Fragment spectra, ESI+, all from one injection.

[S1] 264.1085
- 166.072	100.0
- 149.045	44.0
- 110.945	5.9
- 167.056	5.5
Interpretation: C11H14N5O3+; most likely C11H13N5O3 as [M+H]+. No structure assigned. Confidence 0.83. It comes off at 2.9 min.
Peak assignments: 149.045 C6H5N4O+ loss of C5H9NO2; 166.072 C6H8N5O+ loss of C5H6O2

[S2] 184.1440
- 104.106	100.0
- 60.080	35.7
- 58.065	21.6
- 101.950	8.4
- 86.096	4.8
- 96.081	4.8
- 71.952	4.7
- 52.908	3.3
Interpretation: [M]+ of C9H18N3O; best candidate, uncertain: 2-(1H-imidazol-5-ylmethoxy)ethyl-trimethylazanium, C[N+](C)(C)CCOCc1cnc[nH]1. Confidence 0.53. It comes off at 3.1 min.
Peak assignments: 58.065 C3H8N+ loss of C6H10N2O; 60.080 C3H10N+ loss of C6H8N2O; 86.096 C5H12N+ loss of C4H6N2O; 96.081 C6H10N+ loss of C3H8N2O; 104.106 C5H14NO+ loss of C4H4N2
Chance of each structure for C9H18N3O [M]+: 2-(1H-imidazol-5-ylmethoxy)ethyl-trimethylazanium, C[N+](C)(C)CCOCc1cnc[nH]1: 53%; something else: 47%

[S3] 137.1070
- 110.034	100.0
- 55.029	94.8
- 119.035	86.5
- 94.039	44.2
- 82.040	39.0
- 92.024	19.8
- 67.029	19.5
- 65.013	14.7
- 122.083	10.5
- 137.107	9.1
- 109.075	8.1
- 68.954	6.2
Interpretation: Ion formula probably C8H13N2+. It comes off at 3.3 min.

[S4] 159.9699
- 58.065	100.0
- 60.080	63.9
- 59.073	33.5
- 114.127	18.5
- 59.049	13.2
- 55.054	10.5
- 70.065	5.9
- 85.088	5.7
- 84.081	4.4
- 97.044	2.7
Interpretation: No confident formula. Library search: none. It comes off at 5.1 min.

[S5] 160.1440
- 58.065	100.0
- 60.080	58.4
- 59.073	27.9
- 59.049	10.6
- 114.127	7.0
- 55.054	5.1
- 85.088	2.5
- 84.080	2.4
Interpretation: Ion formula probably C7H18N3O+. Confidence 0.70. It comes off at 5.2 min.
Peak assignments: 55.054 C4H7+ loss of C3H11N3O; 58.065 C3H8N+ loss of C4H10N2O; 59.049 C3H7O+ loss of C4H11N3; 60.080 C3H10N+ loss of C4H8N2O

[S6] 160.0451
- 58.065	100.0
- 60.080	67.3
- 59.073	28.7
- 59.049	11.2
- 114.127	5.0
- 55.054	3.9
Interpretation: No confident formula. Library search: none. It comes off at 5.2 min.

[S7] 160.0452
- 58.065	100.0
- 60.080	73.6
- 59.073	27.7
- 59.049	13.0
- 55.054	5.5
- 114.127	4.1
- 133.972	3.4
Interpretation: No confident formula. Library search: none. It comes off at 5.3 min.

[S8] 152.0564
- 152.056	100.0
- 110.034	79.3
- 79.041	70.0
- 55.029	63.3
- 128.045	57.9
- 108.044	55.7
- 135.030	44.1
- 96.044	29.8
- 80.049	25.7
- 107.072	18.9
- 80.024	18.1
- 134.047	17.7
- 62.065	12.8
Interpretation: Ion formula C5H6N5O+; adduct and structure open. It comes off at 5.8 min.

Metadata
Instrument: Orbitrap ID-X
Method: MS2 acquisition, positive mode, Orbitrap ID-X
Run type: pooled QC
Project: Cold Spring Harbor metabolomics course Fecal,cecal,embryo mouse data
Tags: fecal, cecum, embyo, mouse
